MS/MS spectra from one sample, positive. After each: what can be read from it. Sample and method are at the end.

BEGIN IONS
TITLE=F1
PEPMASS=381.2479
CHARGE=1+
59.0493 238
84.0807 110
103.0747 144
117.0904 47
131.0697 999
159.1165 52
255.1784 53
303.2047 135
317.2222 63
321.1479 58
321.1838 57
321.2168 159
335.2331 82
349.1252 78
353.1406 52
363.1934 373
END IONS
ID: Fragments with one fitting formula: 159.1165 C12H15+, 131.0697 C6H11O3+, 103.0747 C5H11O2+, 84.0807 C5H10N+, 59.0493 C3H7O+. Retention time: 5.8 min.

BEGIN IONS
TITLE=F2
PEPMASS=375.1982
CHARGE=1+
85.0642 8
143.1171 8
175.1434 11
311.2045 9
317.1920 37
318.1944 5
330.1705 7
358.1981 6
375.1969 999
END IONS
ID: C16H32NaO8+; most likely C16H32O8 as [M+Na]+. No structure assigned. This ion alone may not settle the call. Estimated probability 0.90. Retention time: 5.6 min.
Assigned peaks: 375.1969 C16H32NaO8+ (precursor); 317.1920 C14H30NaO6+ (loss of C2H2O2); 311.2045 C14H31O7+ (loss of C2HNaO); 85.0642 C5H9O+

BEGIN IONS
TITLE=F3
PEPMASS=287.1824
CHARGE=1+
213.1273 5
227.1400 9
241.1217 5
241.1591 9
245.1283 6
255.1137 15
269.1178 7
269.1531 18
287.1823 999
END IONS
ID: Ion formula probably C13H28NaO5+. This ion alone may not settle the call. Retention time: 5.7 min.

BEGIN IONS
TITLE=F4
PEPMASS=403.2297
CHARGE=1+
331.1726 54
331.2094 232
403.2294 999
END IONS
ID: The ion is C18H36NaO8+. This scan alone may not settle the call. Estimated probability 0.93. Retention time: 5.8 min.
Assigned peaks: 403.2294 C18H36NaO8+ (precursor); 331.2094 C17H31O6+ (loss of CH5NaO2)

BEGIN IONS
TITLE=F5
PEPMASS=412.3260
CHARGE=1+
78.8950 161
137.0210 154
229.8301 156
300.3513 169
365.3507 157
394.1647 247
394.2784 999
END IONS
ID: Ion formula probably C20H46NO7+. This scan alone may not settle the call. Retention time: 5.7 min.

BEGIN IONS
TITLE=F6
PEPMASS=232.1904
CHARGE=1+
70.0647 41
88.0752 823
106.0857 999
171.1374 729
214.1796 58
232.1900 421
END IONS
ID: Likely N,N-bis(2-hydroxyethyl)octanamide, CCCCCCCC(=O)N(CCO)CCO (C12H25NO3, [M+H]+). Class: Fatty Acyls. Estimated probability 0.78. Retention time: 5.7 min.
Candidates for C12H25NO3 [M+H]+, with the chance of each: N,N-bis(2-hydroxyethyl)octanamide, CCCCCCCC(=O)N(CCO)CCO (78%); something else (22%)
Assigned peaks: 232.1900 C12H26NO3+ (precursor); 214.1796 C12H24NO2+ (loss of H2O); 171.1374 C10H19O2+ (loss of C2H7NO); 106.0857 C4H12NO2+ (loss of C8H14O); 88.0752 C4H10NO+ (loss of C8H16O2); 70.0647 C4H8N+ (loss of C8H18O3)

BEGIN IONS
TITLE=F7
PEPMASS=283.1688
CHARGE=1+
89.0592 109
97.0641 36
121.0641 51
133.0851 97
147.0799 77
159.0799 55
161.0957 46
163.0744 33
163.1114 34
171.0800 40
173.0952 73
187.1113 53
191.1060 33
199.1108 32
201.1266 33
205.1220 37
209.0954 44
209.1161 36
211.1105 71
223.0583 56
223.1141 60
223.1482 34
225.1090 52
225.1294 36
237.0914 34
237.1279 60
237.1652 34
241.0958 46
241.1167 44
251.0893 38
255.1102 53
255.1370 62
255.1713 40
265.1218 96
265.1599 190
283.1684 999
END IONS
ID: The ion is C19H23O2+. Retention time: 5.6 min.

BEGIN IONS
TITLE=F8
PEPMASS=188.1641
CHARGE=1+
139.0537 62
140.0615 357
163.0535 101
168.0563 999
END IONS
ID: The ion is C10H22NO2+. This scan alone may not settle the call. Retention time: 5.7 min.

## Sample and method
Source given for the study: environmental samples
Acquired on: LTQ Orbitrap Elite
Material: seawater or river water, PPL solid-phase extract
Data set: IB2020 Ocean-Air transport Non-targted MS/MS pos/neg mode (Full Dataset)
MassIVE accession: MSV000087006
